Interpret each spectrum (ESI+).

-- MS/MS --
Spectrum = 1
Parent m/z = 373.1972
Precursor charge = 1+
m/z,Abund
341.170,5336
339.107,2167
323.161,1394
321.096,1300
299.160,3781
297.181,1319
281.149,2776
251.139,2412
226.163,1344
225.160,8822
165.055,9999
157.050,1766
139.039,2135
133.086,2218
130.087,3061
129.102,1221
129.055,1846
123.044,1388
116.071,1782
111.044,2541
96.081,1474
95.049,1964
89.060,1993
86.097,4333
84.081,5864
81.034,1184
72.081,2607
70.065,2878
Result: Best ion formula, uncertain: C17H29N2O7+. (p = 0.69). RT = 2.2 min.
Peak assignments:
70.065 = C4H8N+
72.081 = C4H10N+
81.034 = C5H5O+
84.081 = C5H10N+
86.097 = C5H12N+
89.060 = C4H9O2+
95.049 = C6H7O+
96.081 = C6H10N+
111.044 = C6H7O2+
116.071 = C5H10NO2+
123.044 = C7H7O2+
129.055 = C6H9O3+
129.102 = C6H13N2O+
130.087 = C6H12NO2+
133.086 = C6H13O3+
139.039 = C7H7O3+
157.050 = C7H9O4+
165.055 = C9H9O3+
225.160 = C12H21N2O2+
251.139 = C13H19N2O3+
281.149 = C14H21N2O4+ (loss of C3H8O3)
297.181 = C15H25N2O4+ (loss of C2H4O3)
299.160 = C14H23N2O5+ (loss of C3H6O2)
323.161 = C16H23N2O5+ (loss of CH6O2)
341.170 = C16H25N2O6+ (loss of CH4O)

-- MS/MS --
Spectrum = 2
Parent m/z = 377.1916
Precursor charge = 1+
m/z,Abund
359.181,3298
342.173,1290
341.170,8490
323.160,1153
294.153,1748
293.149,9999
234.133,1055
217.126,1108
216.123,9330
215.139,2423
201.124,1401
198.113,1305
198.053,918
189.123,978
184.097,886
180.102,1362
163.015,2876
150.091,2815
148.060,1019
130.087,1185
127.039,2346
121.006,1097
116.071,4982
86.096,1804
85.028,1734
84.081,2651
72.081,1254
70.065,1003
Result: Ion C16H29N2O8+, likely [M+H]+ of C16H28N2O8; structure open. Class: Carboxylic acids and derivatives. (p = 0.87). RT = 0.6 min.
Peak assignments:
70.065 = C4H8N+
72.081 = C4H10N+
84.081 = C5H10N+
85.028 = C4H5O2+
86.096 = C5H12N+
116.071 = C5H10NO2+
127.039 = C6H7O3+
130.087 = C6H12NO2+
148.060 = C5H10NO4+
150.091 = C9H12NO+
180.102 = C10H14NO2+
184.097 = C9H14NO3+
189.123 = C8H17N2O3+
198.113 = C10H16NO3+
201.124 = C9H17N2O3+
215.139 = C10H19N2O3+
216.123 = C10H18NO4+
234.133 = C10H20NO5+
293.149 = C15H21N2O4+ (loss of CH8O4)
323.160 = C16H23N2O5+ (loss of 3 H2O)
341.170 = C16H25N2O6+ (loss of 2 H2O)
359.181 = C16H27N2O7+ (loss of H2O)
Structure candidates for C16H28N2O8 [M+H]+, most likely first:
CC(C)C(NCC(=O)C(O)C(O)C(O)CO)C(=O)N1CCCC1C(=O)O (in silico), p=0.09
CC(C)C(NCC1(O)OC(CO)C(O)C1O)C(=O)N1CCCC1C(=O)O (in silico), p=0.05
none of these, p=0.86

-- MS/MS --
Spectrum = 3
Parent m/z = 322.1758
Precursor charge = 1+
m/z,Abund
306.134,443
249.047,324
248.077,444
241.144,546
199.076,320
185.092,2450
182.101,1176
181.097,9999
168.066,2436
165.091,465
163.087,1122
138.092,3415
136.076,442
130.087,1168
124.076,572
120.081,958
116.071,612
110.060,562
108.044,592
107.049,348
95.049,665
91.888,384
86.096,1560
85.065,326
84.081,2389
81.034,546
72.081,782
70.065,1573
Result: Best ion formula, uncertain: C16H24N3O4+. This spectrum alone may not be enough to confirm it. (p = 0.57). RT = 2.2 min.
Peak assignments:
70.065 = C4H8N+
72.081 = C4H10N+
81.034 = C5H5O+
84.081 = C5H10N+
86.096 = C5H12N+
95.049 = C6H7O+
108.044 = C6H6NO+
110.060 = C6H8NO+
116.071 = C5H10NO2+
120.081 = C8H10N+
124.076 = C7H10NO+
130.087 = C6H12NO2+
136.076 = C8H10NO+
138.092 = C8H12NO+
163.087 = C9H11N2O+
165.091 = C10H13O2+
168.066 = C8H10NO3+
181.097 = C9H13N2O2+
185.092 = C8H13N2O3+
241.144 = C13H21O4+ (loss of C3H3N3)

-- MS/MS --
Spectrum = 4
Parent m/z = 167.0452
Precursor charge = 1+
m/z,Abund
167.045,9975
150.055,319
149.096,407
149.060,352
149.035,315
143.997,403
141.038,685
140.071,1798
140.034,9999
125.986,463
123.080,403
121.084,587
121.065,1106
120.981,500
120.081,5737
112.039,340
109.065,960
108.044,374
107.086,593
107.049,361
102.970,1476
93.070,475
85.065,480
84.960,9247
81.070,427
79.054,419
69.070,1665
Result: Ion C7H7N2O3+, likely [M+H]+ of C7H6N2O3; structure open. RT = 0.7 min

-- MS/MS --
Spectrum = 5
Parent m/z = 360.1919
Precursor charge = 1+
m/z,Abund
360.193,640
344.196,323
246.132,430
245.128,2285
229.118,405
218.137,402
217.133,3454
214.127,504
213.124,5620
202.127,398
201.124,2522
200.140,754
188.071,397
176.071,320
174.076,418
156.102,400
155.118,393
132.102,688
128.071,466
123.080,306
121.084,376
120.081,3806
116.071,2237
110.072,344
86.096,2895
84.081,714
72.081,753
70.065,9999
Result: [M+H]+ of C19H25N3O4; a weak lead is Phe-Pro-Pro, NC(Cc1ccccc1)C(=O)N1CCCC1C(=O)N1CCCC1C(=O)O or something close to it. Class: Polypeptides. (p = 0.70). RT = 2.6 min.
Peak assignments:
70.065 = C4H8N+
72.081 = C4H10N+
84.081 = C5H10N+
86.096 = C5H12N+
116.071 = C5H10NO2+
120.081 = C8H10N+
128.071 = C6H10NO2+
132.102 = C6H14NO2+
174.076 = C7H12NO4+
200.140 = C9H18N3O2+
201.124 = C9H17N2O3+
213.124 = C10H17N2O3+
217.133 = C13H17N2O+
229.118 = C10H17N2O4+
245.128 = C14H17N2O2+
360.193 = C19H26N3O4+ (precursor)
Structure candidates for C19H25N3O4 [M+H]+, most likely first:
Phe-Pro-Pro, NC(Cc1ccccc1)C(=O)N1CCCC1C(=O)N1CCCC1C(=O)O, p=0.70
none of these, p=0.30

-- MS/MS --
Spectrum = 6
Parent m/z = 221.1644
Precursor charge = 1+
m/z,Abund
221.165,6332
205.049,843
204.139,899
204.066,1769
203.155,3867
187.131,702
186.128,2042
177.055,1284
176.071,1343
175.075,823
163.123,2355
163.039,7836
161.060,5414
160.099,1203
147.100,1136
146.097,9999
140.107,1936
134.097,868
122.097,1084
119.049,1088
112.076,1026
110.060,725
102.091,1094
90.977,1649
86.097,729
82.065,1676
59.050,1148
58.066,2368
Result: Ion C13H21N2O+, likely [M+H]+ of C13H20N2O; structure open. (p = 0.84). RT = 1.9 min.
Peak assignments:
58.066 = C3H8N+
59.050 = C3H7O+
82.065 = C5H8N+
86.097 = C5H12N+
102.091 = C5H12NO+
110.060 = C6H8NO+
112.076 = C6H10NO+
119.049 = C8H7O+
122.097 = C8H12N+ (loss of C5H9NO)
134.097 = C9H12N+ (loss of C4H9NO)
140.107 = C8H14NO+ (loss of C5H7N)
146.097 = C10H12N+ (loss of C3H9NO)
160.099 = C10H12N2+•
163.123 = C10H15N2+ (loss of C3H6O)
186.128 = C13H16N+ (loss of H2O + NH3)
203.155 = C13H19N2+ (loss of H2O)
204.139 = C13H18NO+ (loss of NH3)
221.165 = C13H21N2O+ (precursor)

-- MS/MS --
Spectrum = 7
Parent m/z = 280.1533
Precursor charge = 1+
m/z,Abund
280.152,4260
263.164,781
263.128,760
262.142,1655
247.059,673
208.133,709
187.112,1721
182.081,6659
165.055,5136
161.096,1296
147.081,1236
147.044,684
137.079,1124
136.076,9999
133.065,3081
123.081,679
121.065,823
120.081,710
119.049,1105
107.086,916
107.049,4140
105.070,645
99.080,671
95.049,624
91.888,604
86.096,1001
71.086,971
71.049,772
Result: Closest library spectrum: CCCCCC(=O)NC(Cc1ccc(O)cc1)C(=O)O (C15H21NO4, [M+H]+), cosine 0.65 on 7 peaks; too weak to name it. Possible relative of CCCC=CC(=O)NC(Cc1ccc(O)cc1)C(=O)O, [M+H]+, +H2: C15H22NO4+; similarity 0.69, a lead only. Candidate ion formulas, none certain: C15H22NO4+ (88% of fragment height). Under C15H22NO4+: peaks explained: 263.128 C15H19O4+, 208.133 C12H18NO2+, 187.112 C13H15O+, 182.081 C9H12NO3+, 165.055 C9H9O3+, 161.096 C11H13O+, 147.081 C10H11O+, 147.044 C9H7O2+, 136.076 C8H10NO+, 133.065 C9H9O+, 123.081 C8H11O+, 121.065 C8H9O+, 120.081 C8H10N+, 119.049 C8H7O+, 107.086 C8H11+, 107.049 C7H7O+, 105.070 C8H9+, 99.080 C6H11O+, 95.049 C6H7O+, 86.096 C5H12N+, 71.086 C5H11+, 71.049 C4H7O+. Neutral losses: H2O to 262.142. RT = 3.4 min

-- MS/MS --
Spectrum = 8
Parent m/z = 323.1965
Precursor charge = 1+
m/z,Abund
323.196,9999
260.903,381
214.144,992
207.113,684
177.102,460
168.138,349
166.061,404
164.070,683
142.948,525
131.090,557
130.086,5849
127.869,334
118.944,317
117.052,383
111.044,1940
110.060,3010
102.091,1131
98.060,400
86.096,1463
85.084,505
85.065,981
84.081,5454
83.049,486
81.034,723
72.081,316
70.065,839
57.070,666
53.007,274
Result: Best ion formula, uncertain: C17H27N2O4+. (p = 0.73). RT = 1.0 min.
Peak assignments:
57.070 = C4H9+
70.065 = C4H8N+
72.081 = C4H10N+
81.034 = C5H5O+
83.049 = C5H7O+
84.081 = C5H10N+
85.065 = C5H9O+
86.096 = C5H12N+
98.060 = C5H8NO+
102.091 = C5H12NO+
110.060 = C6H8NO+
111.044 = C6H7O2+
130.086 = C6H12NO2+
164.070 = C9H10NO2+
168.138 = C10H18NO+
177.102 = C10H13N2O+
207.113 = C11H15N2O2+
214.144 = C11H20NO3+
323.196 = C17H27N2O4+ (precursor)

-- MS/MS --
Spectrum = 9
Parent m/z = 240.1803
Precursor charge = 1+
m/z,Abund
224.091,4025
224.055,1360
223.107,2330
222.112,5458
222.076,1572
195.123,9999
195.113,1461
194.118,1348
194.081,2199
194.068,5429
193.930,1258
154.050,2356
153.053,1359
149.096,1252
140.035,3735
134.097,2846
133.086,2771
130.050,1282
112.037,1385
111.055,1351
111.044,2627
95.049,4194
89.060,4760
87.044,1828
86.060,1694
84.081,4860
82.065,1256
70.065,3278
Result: The ion is C10H26NO5+. This scan alone may not settle the call. RT = 0.6 min

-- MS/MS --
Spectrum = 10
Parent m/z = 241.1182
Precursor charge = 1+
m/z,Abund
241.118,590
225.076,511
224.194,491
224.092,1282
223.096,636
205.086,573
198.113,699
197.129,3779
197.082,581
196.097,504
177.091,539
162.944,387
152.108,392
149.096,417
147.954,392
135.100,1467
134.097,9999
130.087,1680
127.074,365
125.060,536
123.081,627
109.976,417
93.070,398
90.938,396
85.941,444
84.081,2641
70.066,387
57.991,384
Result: Ion C11H17N2O4+, likely [M+H]+ of C11H16N2O4; structure open. (p = 0.88). RT = 1.6 min.
Peak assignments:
84.081 = C5H10N+
123.081 = C8H11O+
125.060 = C7H9O2+
130.087 = C6H12NO2+
134.097 = C9H12N+
149.096 = C10H13O+ (loss of CH4N2O3)
196.097 = C10H14NO3+ (loss of CH3NO)
197.129 = C10H17N2O2+ (loss of CO2)
198.113 = C10H16NO3+ (loss of HNCO)
224.092 = C11H14NO4+ (loss of NH3)
241.118 = C11H17N2O4+ (precursor)
Structure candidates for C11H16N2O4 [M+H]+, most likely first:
NC(CCCCn1cccc1C(=O)O)C(=O)O (in silico), p=0.12
none of these, p=0.88

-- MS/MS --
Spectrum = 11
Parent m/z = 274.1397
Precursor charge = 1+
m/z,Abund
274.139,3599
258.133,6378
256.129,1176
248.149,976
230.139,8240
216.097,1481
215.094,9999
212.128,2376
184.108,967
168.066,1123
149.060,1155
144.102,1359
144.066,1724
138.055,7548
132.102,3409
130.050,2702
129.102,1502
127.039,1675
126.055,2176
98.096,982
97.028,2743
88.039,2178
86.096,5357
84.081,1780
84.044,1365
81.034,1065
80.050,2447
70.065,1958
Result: Best ion formula, uncertain: C11H20N3O5+. (p = 0.80). RT = 0.3 min.
Peak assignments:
70.065 = C4H8N+
80.050 = C5H6N+
81.034 = C5H5O+
84.044 = C4H6NO+
84.081 = C5H10N+
86.096 = C5H12N+
88.039 = C3H6NO2+
97.028 = C5H5O2+
98.096 = C6H12N+
126.055 = C6H8NO2+
127.039 = C6H7O3+
129.102 = C6H13N2O+
130.050 = C5H8NO3+
132.102 = C6H14NO2+
138.055 = C7H8NO2+
144.066 = C6H10NO3+
144.102 = C7H14NO2+
149.060 = C9H9O2+
168.066 = C8H10NO3+
184.108 = C8H14N3O2+ (loss of C3H6O3)
256.129 = C11H18N3O4+ (loss of H2O)
274.139 = C11H20N3O5+ (precursor)

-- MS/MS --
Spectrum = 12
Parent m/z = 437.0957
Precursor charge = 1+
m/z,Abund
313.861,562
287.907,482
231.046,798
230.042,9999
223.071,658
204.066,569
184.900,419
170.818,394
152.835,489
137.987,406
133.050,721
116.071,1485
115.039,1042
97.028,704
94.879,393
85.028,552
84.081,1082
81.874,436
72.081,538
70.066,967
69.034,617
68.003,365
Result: Candidate ion formulas, none certain: C15H22N2O11P+ (78% of fragment height). The first would be C15H21N2O11P as [M+H]+. Under C15H22N2O11P+: main product ions: 230.042 C5H13NO7P+, 223.071 C10H11N2O4+, 204.066 C11H10NO3+, 133.050 C5H9O4+, 116.071 C5H10NO2+, 115.039 C5H7O3+, 97.028 C5H5O2+, 85.028 C4H5O2+, 84.081 C5H10N+, 72.081 C4H10N+, 70.066 C4H8N+, 69.034 C4H5O+. RT = 2.0 min

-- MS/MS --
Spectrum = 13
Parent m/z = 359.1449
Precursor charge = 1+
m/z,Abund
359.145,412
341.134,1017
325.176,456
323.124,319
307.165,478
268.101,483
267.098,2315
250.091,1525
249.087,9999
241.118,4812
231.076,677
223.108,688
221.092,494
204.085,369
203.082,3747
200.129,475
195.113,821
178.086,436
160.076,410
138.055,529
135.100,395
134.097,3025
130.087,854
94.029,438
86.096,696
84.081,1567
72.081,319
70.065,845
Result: Ion C15H23N2O8+, likely [M+H]+ of C15H22N2O8; structure open. (p = 0.82). RT = 1.1 min.
Peak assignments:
70.065 = C4H8N+
84.081 = C5H10N+
86.096 = C5H12N+
94.029 = C5H4NO+
130.087 = C6H12NO2+
134.097 = C9H12N+
138.055 = C7H8NO2+
160.076 = C10H10NO+
178.086 = C10H12NO2+
195.113 = C10H15N2O2+
200.129 = C10H18NO3+
221.092 = C11H13N2O3+
223.108 = C11H15N2O3+
231.076 = C12H11N2O3+
241.118 = C11H17N2O4+
249.087 = C12H13N2O4+
267.098 = C12H15N2O5+ (loss of C3H8O3)
341.134 = C15H21N2O7+ (loss of H2O)
359.145 = C15H23N2O8+ (precursor)

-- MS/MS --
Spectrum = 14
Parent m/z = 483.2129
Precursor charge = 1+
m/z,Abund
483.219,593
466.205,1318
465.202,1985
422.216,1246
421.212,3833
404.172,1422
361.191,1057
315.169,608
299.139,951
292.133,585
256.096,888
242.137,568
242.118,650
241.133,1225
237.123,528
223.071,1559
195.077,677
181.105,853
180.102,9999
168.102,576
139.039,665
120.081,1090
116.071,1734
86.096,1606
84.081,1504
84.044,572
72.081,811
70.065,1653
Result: Ion C26H31N2O7+, likely [M+H]+ of C26H30N2O7; structure open. (p = 0.83). RT = 2.5 min.
Peak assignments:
70.065 = C4H8N+
72.081 = C4H10N+
84.044 = C4H6NO+
84.081 = C5H10N+
86.096 = C5H12N+
116.071 = C5H10NO2+
120.081 = C8H10N+
139.039 = C7H7O3+
168.102 = C9H14NO2+
180.102 = C10H14NO2+
195.077 = C9H11N2O3+
223.071 = C10H11N2O4+
237.123 = C12H17N2O3+
241.133 = C15H17N2O+
242.118 = C15H16NO2+
256.096 = C15H14NO3+
292.133 = C19H18NO2+
299.139 = C17H19N2O3+
315.169 = C18H23N2O3+
361.191 = C23H25N2O2+
404.172 = C21H26NO7+ (loss of C5H5N)
421.212 = C25H29N2O4+ (loss of CH2O3)
465.202 = C26H29N2O6+ (loss of H2O)

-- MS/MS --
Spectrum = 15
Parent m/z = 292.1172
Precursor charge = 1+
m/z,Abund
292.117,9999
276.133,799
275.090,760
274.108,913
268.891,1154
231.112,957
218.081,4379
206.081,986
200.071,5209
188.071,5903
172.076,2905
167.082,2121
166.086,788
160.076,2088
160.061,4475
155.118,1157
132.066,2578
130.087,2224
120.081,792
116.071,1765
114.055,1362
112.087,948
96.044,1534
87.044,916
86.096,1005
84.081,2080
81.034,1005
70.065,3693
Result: Best ion formula, uncertain: C15H18NO5+. This spectrum alone may not be enough to confirm it. (p = 0.53). RT = 0.9 min.
Peak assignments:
70.065 = C4H8N+
81.034 = C5H5O+
84.081 = C5H10N+
86.096 = C5H12N+
87.044 = C4H7O2+
96.044 = C5H6NO+
114.055 = C5H8NO2+
116.071 = C5H10NO2+
120.081 = C8H10N+
130.087 = C6H12NO2+
132.066 = C5H10NO3+
160.061 = C6H10NO4+
160.076 = C10H10NO+
166.086 = C9H12NO2+
172.076 = C11H10NO+
188.071 = C11H10NO2+
200.071 = C12H10NO2+ (loss of C3H8O3)
206.081 = C11H12NO3+ (loss of C4H6O2)
218.081 = C12H12NO3+ (loss of C3H6O2)
274.108 = C15H16NO4+ (loss of H2O)
292.117 = C15H18NO5+ (precursor)

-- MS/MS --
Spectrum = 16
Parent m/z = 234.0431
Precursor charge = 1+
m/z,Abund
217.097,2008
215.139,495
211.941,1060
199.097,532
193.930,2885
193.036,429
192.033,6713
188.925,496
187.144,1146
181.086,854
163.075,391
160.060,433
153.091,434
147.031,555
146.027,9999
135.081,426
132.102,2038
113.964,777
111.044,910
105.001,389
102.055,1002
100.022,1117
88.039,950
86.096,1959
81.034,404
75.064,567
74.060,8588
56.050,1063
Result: Ion C8H12NO5S+, likely [M+H]+ of C8H11NO5S; structure open. Class: Carboxylic acids and derivatives. (p = 0.88). RT = 0.7 min.
Peak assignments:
56.050 = C3H6N+
74.060 = C3H8NO+
81.034 = C5H5O+
86.096 = C5H12N+
88.039 = C3H6NO2+
100.022 = C4H6NS+
102.055 = C4H8NO2+
111.044 = C6H7O2+
113.964 = C3NO2S+
146.027 = C5H8NO2S+ (loss of C3H4O3)
160.060 = C6H10NO4+ (loss of C2H2OS)
192.033 = C6H10NO4S+ (loss of C2H2O)
Structure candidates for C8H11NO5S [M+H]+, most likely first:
3-acetyl-2-methyl-1,3-thiazolidine-2,4-dicarboxylic acid, CC(=O)N1C(C(=O)O)CSC1(C)C(=O)O, p=0.43
3-acetylsulfanyl-2-(2-oxopropanoylamino)propanoic acid, CC(=O)SCC(NC(=O)C(C)=O)C(=O)O, p=0.04
none of these, p=0.53

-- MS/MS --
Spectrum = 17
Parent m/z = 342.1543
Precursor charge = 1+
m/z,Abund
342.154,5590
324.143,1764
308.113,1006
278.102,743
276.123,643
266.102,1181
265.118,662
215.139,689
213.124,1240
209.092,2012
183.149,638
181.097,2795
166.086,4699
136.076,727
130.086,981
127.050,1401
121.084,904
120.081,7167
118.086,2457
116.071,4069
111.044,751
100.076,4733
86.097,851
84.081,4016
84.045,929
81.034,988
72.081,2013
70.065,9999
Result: Candidate ion formulas, none certain: C16H24NO7+ (79% of fragment height). Under C16H24NO7+: peaks explained: 324.143 C16H22NO6+, 308.113 C15H18NO6+, 278.102 C14H16NO5+, 276.123 C15H18NO4+, 266.102 C13H16NO5+, 166.086 C9H12NO2+, 136.076 C8H10NO+, 130.086 C6H12NO2+, 120.081 C8H10N+, 118.086 C5H12NO2+, 116.071 C5H10NO2+, 111.044 C6H7O2+, 100.076 C5H10NO+, 86.097 C5H12N+, 84.081 C5H10N+, 84.045 C4H6NO+, 81.034 C5H5O+, 72.081 C4H10N+, 70.065 C4H8N+. Neutral losses: H2O to 324.143. RT = 0.5 min

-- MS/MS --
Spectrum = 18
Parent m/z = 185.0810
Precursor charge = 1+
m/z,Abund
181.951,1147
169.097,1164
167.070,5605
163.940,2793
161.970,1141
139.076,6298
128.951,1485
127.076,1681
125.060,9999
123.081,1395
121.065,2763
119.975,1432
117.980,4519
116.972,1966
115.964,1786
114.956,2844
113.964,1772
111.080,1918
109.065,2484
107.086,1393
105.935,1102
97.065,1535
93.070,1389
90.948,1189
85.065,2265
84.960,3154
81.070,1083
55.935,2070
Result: Ion C9H13O4+, likely [M+H]+ of C9H12O4; structure open. (p = 0.79). RT = 1.0 min.
Peak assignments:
81.070 = C6H9+
85.065 = C5H9O+
93.070 = C7H9+ (loss of C2H4O4)
97.065 = C6H9O+ (loss of C3H4O3)
107.086 = C8H11+ (loss of CH2O4)
109.065 = C7H9O+ (loss of C2H4O3)
111.080 = C7H11O+ (loss of C2H2O3)
121.065 = C8H9O+ (loss of CH2O2 + H2O)
123.081 = C8H11O+ (loss of CH2O3)
125.060 = C7H9O2+ (loss of C2H4O2)
127.076 = C7H11O2+ (loss of C2H2O2)
139.076 = C8H11O2+ (loss of CH2O2)
167.070 = C9H11O3+ (loss of H2O)

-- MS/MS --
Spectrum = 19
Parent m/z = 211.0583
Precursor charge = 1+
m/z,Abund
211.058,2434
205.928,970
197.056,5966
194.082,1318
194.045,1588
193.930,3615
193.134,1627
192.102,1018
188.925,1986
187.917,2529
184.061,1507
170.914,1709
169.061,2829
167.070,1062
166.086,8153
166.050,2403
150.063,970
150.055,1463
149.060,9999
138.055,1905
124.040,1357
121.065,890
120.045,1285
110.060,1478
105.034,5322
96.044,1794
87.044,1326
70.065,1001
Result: Small ions: 169.061 C7H9N2O3+, 138.055 C7H8NO2+, 87.044 C4H7O2+. RT = 1.1 min

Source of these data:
Species: Homo sapiens
Instrument: Q Exactive
Study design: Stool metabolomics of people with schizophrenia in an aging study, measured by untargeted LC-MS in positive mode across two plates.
Method: positive mode, Q Exactive
Material: stool
Clinical group: schizophrenia
Project: Schizophrenia and aging study
Tags: Metabolomics, Stool, LC/MS
MassIVE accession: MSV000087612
